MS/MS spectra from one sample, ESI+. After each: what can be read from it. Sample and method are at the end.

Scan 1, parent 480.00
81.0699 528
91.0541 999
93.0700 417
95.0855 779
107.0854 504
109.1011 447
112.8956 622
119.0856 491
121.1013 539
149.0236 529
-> Fragments with one fitting formula: 121.1013 C9H13+, 119.0856 C9H11+, 109.1011 C8H13+, 107.0854 C8H11+, 95.0855 C7H11+, 93.0700 C7H9+, 91.0541 C7H7+, 81.0699 C6H9+. Observed at 25.6 min.

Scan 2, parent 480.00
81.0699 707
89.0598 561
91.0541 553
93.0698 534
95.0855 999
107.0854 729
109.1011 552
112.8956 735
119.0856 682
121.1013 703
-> Reads as inorganic or metal-containing ion. This scan alone may not settle the call. Confidence 0.78. Observed at 25.5 min.

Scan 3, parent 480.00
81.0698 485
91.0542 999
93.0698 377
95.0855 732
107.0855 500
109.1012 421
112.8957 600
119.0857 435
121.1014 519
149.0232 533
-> Fragments with one fitting formula: 121.1014 C9H13+, 119.0857 C9H11+, 109.1012 C8H13+, 107.0855 C8H11+, 95.0855 C7H11+, 93.0698 C7H9+, 91.0542 C7H7+, 81.0698 C6H9+. Observed at 25.6 min.

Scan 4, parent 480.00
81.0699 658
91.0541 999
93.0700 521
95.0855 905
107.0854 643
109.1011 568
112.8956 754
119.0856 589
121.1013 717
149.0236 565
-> Reads as inorganic or metal-containing ion. This scan alone may not settle the call. Confidence 0.78. Observed at 25.5 min.

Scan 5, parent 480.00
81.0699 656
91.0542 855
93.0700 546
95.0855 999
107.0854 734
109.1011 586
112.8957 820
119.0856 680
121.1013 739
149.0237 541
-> Reads as inorganic or metal-containing ion. This scan alone may not settle the call. Confidence 0.78. Observed at 25.5 min.

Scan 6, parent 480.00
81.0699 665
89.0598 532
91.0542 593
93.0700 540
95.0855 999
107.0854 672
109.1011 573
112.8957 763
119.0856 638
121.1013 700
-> Reads as inorganic or metal-containing ion. This scan alone may not settle the call. Confidence 0.78. Observed at 25.5 min.

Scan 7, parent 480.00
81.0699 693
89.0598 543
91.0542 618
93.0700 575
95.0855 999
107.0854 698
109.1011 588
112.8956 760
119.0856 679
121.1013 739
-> Reads as inorganic or metal-containing ion. This scan alone may not settle the call. Confidence 0.78. Observed at 25.5 min.

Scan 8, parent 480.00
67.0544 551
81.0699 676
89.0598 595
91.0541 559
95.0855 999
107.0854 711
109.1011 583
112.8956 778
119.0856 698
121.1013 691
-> Reads as inorganic or metal-containing ion. This scan alone may not settle the call. Confidence 0.78. Observed at 25.5 min.

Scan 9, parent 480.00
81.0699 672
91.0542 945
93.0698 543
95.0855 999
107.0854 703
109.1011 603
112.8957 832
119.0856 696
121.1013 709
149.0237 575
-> Reads as inorganic or metal-containing ion. This scan alone may not settle the call. Confidence 0.78. Observed at 25.5 min.

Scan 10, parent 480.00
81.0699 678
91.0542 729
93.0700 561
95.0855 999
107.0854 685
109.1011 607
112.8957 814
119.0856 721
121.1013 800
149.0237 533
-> Reads as inorganic or metal-containing ion. This scan alone may not settle the call. Confidence 0.78. Observed at 25.5 min.

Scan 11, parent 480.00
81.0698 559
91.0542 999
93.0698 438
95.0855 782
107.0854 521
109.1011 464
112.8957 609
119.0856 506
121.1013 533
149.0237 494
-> Fragments with one fitting formula: 121.1013 C9H13+, 119.0856 C9H11+, 109.1011 C8H13+, 107.0854 C8H11+, 95.0855 C7H11+, 93.0698 C7H9+, 91.0542 C7H7+, 81.0698 C6H9+. Observed at 25.6 min.

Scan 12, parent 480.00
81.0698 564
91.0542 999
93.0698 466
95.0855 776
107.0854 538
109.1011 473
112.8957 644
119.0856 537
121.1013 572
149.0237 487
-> Reads as inorganic or metal-containing ion. This scan alone may not settle the call. Confidence 0.78. Observed at 25.6 min.

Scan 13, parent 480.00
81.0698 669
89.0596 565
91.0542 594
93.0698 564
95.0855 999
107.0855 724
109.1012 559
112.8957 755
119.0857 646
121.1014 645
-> Reads as inorganic or metal-containing ion. This scan alone may not settle the call. Confidence 0.78. Observed at 25.5 min.

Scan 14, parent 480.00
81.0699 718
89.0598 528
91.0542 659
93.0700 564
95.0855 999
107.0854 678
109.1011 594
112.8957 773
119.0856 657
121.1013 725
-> Reads as inorganic or metal-containing ion. This scan alone may not settle the call. Confidence 0.78. Observed at 25.5 min.

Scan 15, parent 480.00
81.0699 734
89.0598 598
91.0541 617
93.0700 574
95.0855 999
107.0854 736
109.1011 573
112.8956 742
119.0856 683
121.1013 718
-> Reads as inorganic or metal-containing ion. This scan alone may not settle the call. Confidence 0.78. Observed at 25.5 min.

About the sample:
Study organism: Water
Study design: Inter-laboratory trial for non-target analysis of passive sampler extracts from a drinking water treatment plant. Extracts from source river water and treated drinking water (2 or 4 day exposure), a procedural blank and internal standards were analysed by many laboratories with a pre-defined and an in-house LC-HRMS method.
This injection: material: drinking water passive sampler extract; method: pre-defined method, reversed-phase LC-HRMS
Keywords: Network
Accession: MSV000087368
